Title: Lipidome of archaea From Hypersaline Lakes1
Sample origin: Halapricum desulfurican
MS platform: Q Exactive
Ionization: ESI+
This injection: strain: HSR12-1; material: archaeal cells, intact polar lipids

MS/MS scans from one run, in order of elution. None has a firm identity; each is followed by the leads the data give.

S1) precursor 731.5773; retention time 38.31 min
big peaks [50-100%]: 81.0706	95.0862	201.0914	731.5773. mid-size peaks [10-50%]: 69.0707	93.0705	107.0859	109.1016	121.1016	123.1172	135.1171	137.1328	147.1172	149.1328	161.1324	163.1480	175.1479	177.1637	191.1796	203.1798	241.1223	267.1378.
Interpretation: Tentative composition C52H75O2+. Likely class: Prenol lipids.
Assigned peaks: 69.0707: C5H9+; 81.0706: C6H9+; 93.0705: C7H9+; 95.0862: C7H11+; 107.0859: C8H11+; 109.1016: C8H13+; 121.1016: C9H13+; 123.1172: C9H15+; 135.1171: C10H15+; 137.1328: C10H17+; 147.1172: C11H15+; 149.1328: C11H17+; 161.1324: C12H17+; 163.1480: C12H19+; 177.1637: C13H21+; 191.1796: C14H23+; 201.0914: C13H13O2+; 203.1798: C15H23+; 731.5773: C52H75O2+ (precursor)
Ranked candidates for C52H74O2 [M+H]+: 14% Methylmenaquinone MMK-8, CC(C)=CCCC(C)=CCCC(C)=CCCC(C)=CCCC(C)=CCCC(C)=CCCC(C)=CCCC(C)=CCC1=C(C)C(=O)c2c(C)cccc2C1=O; 12% CC(C)=CCCC(C)=CCCC(C)=CCCC(C)=CCCC(C)=CCCC(C)=CCCC(C)=CCCC(C)=CCC1=CC(=O)c2c(C)ccc(C)c2C1=O; 74% none of these

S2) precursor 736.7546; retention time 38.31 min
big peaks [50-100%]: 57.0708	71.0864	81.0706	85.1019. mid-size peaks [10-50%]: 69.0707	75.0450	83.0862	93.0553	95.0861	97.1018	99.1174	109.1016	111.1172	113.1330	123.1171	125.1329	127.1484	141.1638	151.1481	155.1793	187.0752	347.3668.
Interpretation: Tentative composition C48H98NO3+.
Assigned peaks: 57.0708: C4H9+; 69.0707: C5H9+; 71.0864: C5H11+; 75.0450: C3H7O2+; 81.0706: C6H9+; 83.0862: C6H11+; 85.1019: C6H13+; 93.0553: C3H9O3+; 95.0861: C7H11+; 97.1018: C7H13+; 99.1174: C7H15+; 109.1016: C8H13+; 111.1172: C8H15+; 113.1330: C8H17+; 123.1171: C9H15+; 125.1329: C9H17+; 127.1484: C9H19+; 141.1638: C10H21+; 151.1481: C11H19+; 155.1793: C11H23+

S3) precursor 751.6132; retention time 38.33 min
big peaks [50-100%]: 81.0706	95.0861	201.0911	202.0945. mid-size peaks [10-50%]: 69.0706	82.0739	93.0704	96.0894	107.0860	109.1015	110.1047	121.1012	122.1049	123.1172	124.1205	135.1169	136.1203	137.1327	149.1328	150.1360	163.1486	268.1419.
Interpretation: Small ions: 163.1486 C12H19+, 149.1328 C11H17+, 137.1327 C10H17+, 123.1172 C9H15+, 109.1015 C8H13+, 107.0860 C8H11+, 95.0861 C7H11+, 93.0704 C7H9+, 81.0706 C6H9+, 69.0706 C5H9+. No confident formula. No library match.
